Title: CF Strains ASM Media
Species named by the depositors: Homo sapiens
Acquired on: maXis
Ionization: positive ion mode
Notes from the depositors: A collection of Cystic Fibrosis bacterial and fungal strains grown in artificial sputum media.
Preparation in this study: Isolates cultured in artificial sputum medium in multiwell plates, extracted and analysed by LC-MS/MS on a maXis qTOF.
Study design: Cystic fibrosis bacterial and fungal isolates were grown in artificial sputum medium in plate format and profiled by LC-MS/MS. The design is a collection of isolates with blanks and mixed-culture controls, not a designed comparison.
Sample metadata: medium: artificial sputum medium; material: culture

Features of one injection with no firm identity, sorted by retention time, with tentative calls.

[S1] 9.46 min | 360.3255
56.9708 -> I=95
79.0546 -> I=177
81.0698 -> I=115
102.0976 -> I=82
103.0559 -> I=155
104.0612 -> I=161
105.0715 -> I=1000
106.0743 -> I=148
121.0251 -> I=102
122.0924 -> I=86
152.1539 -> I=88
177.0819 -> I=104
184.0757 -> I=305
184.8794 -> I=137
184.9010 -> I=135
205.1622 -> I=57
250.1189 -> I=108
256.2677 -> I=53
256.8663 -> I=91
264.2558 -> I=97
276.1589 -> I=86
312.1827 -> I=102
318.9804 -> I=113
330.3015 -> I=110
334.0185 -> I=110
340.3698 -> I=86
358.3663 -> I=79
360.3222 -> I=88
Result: Fragments with one fitting formula: 81.0698 C6H9+, 79.0546 C6H7+. No formula scored well. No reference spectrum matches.

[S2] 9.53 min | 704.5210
86.1070 -> I=106
97.1046 -> I=111
135.1156 -> I=106 C10H15+
140.0656 -> I=99
141.1640 -> I=99 C10H21+
161.0208 -> I=109 C2H10O6P+
163.1516 -> I=104
184.0741 -> I=1000 C5H15NO4P+
185.0837 -> I=104
186.0814 -> I=98
233.1786 -> I=123
242.2841 -> I=106 C16H36N+
259.2453 -> I=94
268.1021 -> I=103
309.1940 -> I=89
313.2795 -> I=96
369.8131 -> I=98
419.2613 -> I=115
432.2850 -> I=94 C22H43NO5P+
451.2819 -> I=115 C22H44O7P+
561.4870 -> I=146 C36H65O4+
562.4841 -> I=89 C35H64NO4+
563.5023 -> I=157 C36H67O4+
565.5532 -> I=118 C37H73O3+
566.4750 -> I=106 C34H64NO5+
603.5283 -> I=98
605.5447 -> I=214
607.3840 -> I=118
Result: Best ion formula, uncertain: C38H75NO8P+.

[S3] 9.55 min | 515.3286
123.1203 -> I=67
145.0519 -> I=63
147.1157 -> I=66 C11H15+
172.9793 -> I=85
175.0140 -> I=64 C6H8O4P+
179.0341 -> I=81
183.0756 -> I=80
197.0377 -> I=119
199.1732 -> I=63
201.8108 -> I=68
215.1320 -> I=66
247.0537 -> I=63
291.0787 -> I=343 C15H16O4P+
329.1355 -> I=67
339.0873 -> I=63
347.1399 -> I=762 C19H24O4P+
348.1449 -> I=177
349.1465 -> I=66
368.1826 -> I=68
403.2032 -> I=1000 C23H32O4P+
404.2090 -> I=263
405.2073 -> I=64
409.8242 -> I=66
459.2650 -> I=124 C27H40O4P+ (loss of C4H8)
460.2721 -> I=159
471.4336 -> I=67
471.8006 -> I=77
512.4980 -> I=102
Result: Ion C31H48O4P+, likely [M+H]+ of C31H47O4P; structure open.
Possible structures for C31H47O4P [M+H]+ (probability): 6% CC(=O)CP(=O)(Oc1ccc(C(C)(C)C)cc1C(C)(C)C)Oc1ccc(C(C)(C)C)cc1C(C)(C)C (in silico) | 6% CC(C)(C)c1cc2c(c(C(C)(C)C)c1)OP(=O)(O)Oc1c(cc(C(C)(C)C)cc1C(C)(C)C)CCC2 | 88% none of these

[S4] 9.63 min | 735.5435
70.9709 -> I=123
72.0383 -> I=115
74.1079 -> I=137
108.0860 -> I=250
117.0913 -> I=544 C6H13O2+
146.1143 -> I=274
164.0083 -> I=151
166.1383 -> I=135
169.1935 -> I=135
175.1326 -> I=301 C9H19O3+
176.1399 -> I=386
184.0751 -> I=1000 C12H10NO+
185.0576 -> I=129 C5H14O5P+
193.1457 -> I=131
233.1776 -> I=380
291.2150 -> I=301
309.2308 -> I=188
333.1867 -> I=131 C23H25O2+
336.3109 -> I=151
342.7722 -> I=119
407.2975 -> I=219
476.4012 -> I=129
507.3684 -> I=117
573.4935 -> I=133
591.5347 -> I=525
694.4402 -> I=125
732.5946 -> I=121
733.5504 -> I=127
Result: A weak lead: SM 37:5;O3, C42H77N2O7P, [M+H-H2O]+.

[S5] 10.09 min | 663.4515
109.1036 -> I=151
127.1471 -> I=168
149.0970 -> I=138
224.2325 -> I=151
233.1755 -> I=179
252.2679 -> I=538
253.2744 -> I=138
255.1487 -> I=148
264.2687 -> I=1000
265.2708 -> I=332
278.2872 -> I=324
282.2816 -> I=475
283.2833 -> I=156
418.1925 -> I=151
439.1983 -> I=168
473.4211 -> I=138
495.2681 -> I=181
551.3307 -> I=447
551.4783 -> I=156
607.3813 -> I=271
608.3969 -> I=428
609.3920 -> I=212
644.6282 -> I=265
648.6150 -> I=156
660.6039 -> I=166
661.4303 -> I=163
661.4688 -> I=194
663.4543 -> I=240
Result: The ion is C42H64O4P+. A better scan would help confirm this. Some main peaks are unassigned, so the spectrum may be mixed.

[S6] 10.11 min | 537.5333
58.0319 -> I=72
81.0751 -> I=79
89.0629 -> I=91
97.0986 -> I=86
117.0922 -> I=95 C6H13O2+
142.0154 -> I=81
181.0504 -> I=79
204.1497 -> I=91
209.1906 -> I=84 C14H25O+
247.0597 -> I=92
254.2471 -> I=73 C16H32NO+
257.2621 -> I=88
264.2674 -> I=206 C18H34N+
265.2712 -> I=74
278.2536 -> I=90
281.2957 -> I=274 C18H37N2+
282.2804 -> I=1000 C18H36NO+
283.2851 -> I=127
284.2609 -> I=81 C17H34NO2+
284.2947 -> I=234 C18H38NO+
299.3066 -> I=276 C18H39N2O+
302.3116 -> I=81
309.1063 -> I=73
309.3230 -> I=76
311.2923 -> I=101 C20H39O2+
312.2913 -> I=70 C19H38NO2+
407.2124 -> I=72
478.3512 -> I=70
Result: Best ion formula, uncertain: C34H69N2O2+. A better scan would help confirm this.
Possible structures for C34H68N2O2 [M+H]+ (probability): 27% N-[2-(hexadecanoylamino)ethyl]hexadecanamide, CCCCCCCCCCCCCCCC(=O)NCCNC(=O)CCCCCCCCCCCCCCC | 4% 2-hexyl-N-[2-(2-hexyldecanoylamino)ethyl]decanamide, CCCCCCCCC(CCCCCC)C(=O)NCCNC(=O)C(CCCCCC)CCCCCCCC | 69% none of these

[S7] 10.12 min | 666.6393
135.1201 -> I=99
151.1476 -> I=98 C11H19+
202.1635 -> I=99
239.0951 -> I=84
247.2379 -> I=84
252.2676 -> I=350 C17H34N+
254.2825 -> I=86 C17H36N+
261.1692 -> I=87
264.2676 -> I=1000 C18H34N+
264.3299 -> I=121
265.2712 -> I=228
266.2876 -> I=101
282.2788 -> I=200 C18H36NO+
311.2970 -> I=86 C20H39O2+
312.2983 -> I=83
367.2141 -> I=92
439.2059 -> I=107
495.2654 -> I=214
535.1225 -> I=96
551.3211 -> I=144
552.3268 -> I=174
607.4001 -> I=119
608.3907 -> I=112
630.6920 -> I=92
631.6280 -> I=174
646.6496 -> I=118
650.6412 -> I=130
664.4035 -> I=113
Result: Likely the lipid Cer 42:1;O3 (C42H83NO4, [M+H]+).

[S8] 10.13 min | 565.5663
95.0818 -> I=77
97.0653 -> I=78 C6H9O+
113.1344 -> I=65
230.2009 -> I=70
256.2387 -> I=79
264.2883 -> I=87
281.2973 -> I=337 C18H37N2+
282.2811 -> I=736 C18H36NO+
283.2841 -> I=171
284.2891 -> I=76
286.1777 -> I=71
292.2219 -> I=76
299.3064 -> I=316 C18H39N2O+
300.3176 -> I=201
305.1904 -> I=66
307.3020 -> I=71 C21H39O+
309.3262 -> I=381 C20H41N2+
310.3097 -> I=1000 C20H40NO+
311.3097 -> I=327
311.3505 -> I=71
327.3374 -> I=327 C20H43N2O+
375.7731 -> I=68
426.3970 -> I=84
517.2303 -> I=71
547.5448 -> I=89
563.3229 -> I=87
563.3597 -> I=77
563.3883 -> I=115
Result: [M+H]+ of C36H72N2O2; a weak lead is N-[2-(hexadecanoylamino)ethyl]octadecanamide, CCCCCCCCCCCCCCCCCC(=O)NCCNC(=O)CCCCCCCCCCCCCCC or something close to it.
Possible structures for C36H72N2O2 [M+H]+ (probability): 69% N-[2-(hexadecanoylamino)ethyl]octadecanamide, CCCCCCCCCCCCCCCCCC(=O)NCCNC(=O)CCCCCCCCCCCCCCC | 31% none of these
